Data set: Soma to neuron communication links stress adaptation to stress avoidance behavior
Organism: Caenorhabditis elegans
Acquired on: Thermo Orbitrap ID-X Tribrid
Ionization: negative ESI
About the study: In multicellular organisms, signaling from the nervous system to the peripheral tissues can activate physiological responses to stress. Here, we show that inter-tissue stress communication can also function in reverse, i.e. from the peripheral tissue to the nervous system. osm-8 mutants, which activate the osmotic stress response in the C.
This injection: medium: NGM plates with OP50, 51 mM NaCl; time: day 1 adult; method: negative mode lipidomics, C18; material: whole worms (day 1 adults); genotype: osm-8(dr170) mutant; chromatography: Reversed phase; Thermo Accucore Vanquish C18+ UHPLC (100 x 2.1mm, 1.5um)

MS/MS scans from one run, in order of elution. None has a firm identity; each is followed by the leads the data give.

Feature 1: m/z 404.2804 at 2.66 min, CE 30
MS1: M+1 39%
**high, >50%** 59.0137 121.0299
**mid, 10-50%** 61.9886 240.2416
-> Best ion formula, uncertain: C24H38NO4-. (p = 0.66).
Assigned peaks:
m/z 59.0137 C2H3O2-
m/z 121.0299 C7H5O2-

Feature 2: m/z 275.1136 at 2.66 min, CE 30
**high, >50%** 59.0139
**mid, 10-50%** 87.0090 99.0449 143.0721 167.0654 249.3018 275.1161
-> Best ion formula, uncertain: C12H19O7-. (p = 0.57) The spectrum may be mixed.
Assigned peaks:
m/z 59.0139 C2H3O2-
m/z 87.0090 C3H3O3- (loss of C9H16O4)
m/z 99.0449 C5H7O2- (loss of C7H12O5)
m/z 143.0721 C7H11O3- (loss of C5H8O4)
m/z 275.1161 precursor

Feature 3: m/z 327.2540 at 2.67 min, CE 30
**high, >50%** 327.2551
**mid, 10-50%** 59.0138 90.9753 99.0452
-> Best ion formula, uncertain: C19H35O4-. (p = 0.88) The spectrum may be mixed.
Assigned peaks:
m/z 59.0138 C2H3O2-
m/z 99.0452 C5H7O2-
m/z 327.2551 precursor

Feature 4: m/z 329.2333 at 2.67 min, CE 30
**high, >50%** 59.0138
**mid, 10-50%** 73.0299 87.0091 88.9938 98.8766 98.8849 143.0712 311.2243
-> Best ion formula, uncertain: C18H33O5-. (p = 0.57) The spectrum may be mixed.
Assigned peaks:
m/z 59.0138 C2H3O2-
m/z 73.0299 C3H5O2-
m/z 87.0091 C3H3O3-
m/z 143.0712 C7H11O3- (loss of C11H22O2)

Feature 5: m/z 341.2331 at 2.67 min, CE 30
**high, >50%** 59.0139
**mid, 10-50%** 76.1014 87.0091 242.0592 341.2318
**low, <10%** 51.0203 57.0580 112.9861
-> Composition C19H33O5-; not identified further. This scan alone may not settle the call. (p = 0.94) The spectrum may be mixed.
Assigned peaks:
m/z 59.0139 C2H3O2-
m/z 87.0091 C3H3O3-
m/z 341.2318 precursor

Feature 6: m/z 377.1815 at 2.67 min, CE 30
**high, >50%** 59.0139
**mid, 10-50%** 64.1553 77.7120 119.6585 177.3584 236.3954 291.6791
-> Best ion formula, uncertain: C17H29O9-. This scan alone may not settle the call. Much of the strong signal is not assigned to this ion. The spectrum may be mixed.

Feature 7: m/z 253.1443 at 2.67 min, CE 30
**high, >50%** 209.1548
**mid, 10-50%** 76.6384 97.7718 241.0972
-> Likely formula C14H22O4 ([M-H]-, ion C14H21O4-). This scan alone may not settle the call. (p = 0.79) The spectrum may be mixed.
Assigned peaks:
m/z 209.1548 C13H21O2- (loss of CO2)
Possible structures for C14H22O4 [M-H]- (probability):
C=C1C(=O)OC(CCCCCCCC)C1C(=O)O: 0.23
4-methyl-2-octyl-5-oxo-2H-furan-3-carboxylic acid, CCCCCCCCC1OC(=O)C(C)=C1C(=O)O: 0.05
other: 0.72

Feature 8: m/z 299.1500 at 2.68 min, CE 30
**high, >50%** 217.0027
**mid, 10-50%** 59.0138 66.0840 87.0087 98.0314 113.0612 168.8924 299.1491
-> Best ion formula, uncertain: C15H23O6-. Another ion of the same compound would help confirm this. The spectrum may be mixed.
